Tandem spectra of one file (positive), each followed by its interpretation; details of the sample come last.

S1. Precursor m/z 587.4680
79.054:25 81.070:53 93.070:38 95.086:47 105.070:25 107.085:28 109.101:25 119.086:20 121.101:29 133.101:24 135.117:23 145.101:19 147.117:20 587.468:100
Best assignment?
Ion C37H63O5+, likely [M+H]+ of C37H62O5; structure open. Class: Glycerolipids. Retention 756 s.

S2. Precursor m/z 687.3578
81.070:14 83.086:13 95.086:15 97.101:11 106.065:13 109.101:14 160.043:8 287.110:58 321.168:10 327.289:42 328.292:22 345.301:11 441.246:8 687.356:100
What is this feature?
Ion formula probably C32H56NaO14+. Retention 756 s.

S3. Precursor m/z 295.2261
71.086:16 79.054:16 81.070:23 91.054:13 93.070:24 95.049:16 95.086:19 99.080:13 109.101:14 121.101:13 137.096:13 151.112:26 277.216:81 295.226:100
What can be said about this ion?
A weak lead: FA 18:3;O, C18H30O3, [M+H]+. Retention 765 s.

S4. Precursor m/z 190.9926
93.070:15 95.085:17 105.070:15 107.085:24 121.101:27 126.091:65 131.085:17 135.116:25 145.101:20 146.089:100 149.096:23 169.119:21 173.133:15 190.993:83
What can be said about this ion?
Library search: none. No confident formula. Retention 772 s.

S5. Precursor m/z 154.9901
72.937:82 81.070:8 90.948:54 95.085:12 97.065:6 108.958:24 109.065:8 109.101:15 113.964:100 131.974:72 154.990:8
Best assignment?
Likely inorganic or metal-containing ion. Retention 775 s.

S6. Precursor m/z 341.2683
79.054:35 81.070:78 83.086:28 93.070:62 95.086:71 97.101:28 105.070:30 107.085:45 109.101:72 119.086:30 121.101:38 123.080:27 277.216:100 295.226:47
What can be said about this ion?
A weak lead: FA 18:2;O2 ethyl ester, C20H36O4, [M+H]+. Retention 776 s.

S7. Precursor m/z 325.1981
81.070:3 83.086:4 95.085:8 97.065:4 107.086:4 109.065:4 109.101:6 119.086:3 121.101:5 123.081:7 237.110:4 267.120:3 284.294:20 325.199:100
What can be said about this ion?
Ion C16H30NaO5+, likely [M+Na]+ of C16H30O5; structure open. This ion alone may not settle the call. Retention 784 s.

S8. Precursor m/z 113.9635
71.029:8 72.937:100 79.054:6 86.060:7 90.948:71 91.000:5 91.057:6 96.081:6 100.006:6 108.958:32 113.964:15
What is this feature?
Likely iron adduct ion: FeC2H4NO+. Retention 793 s.

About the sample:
Sample origin: Solanum lycopersicum
Acquired on: Q Exactive
Material: Seedling
Extract: methanol-water (1:1)
Method: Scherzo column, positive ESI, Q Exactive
Time: 2 days post planting
Title: Tomato Endophyte Positive Mode
Keywords: Tomato, Endophyte
MassIVE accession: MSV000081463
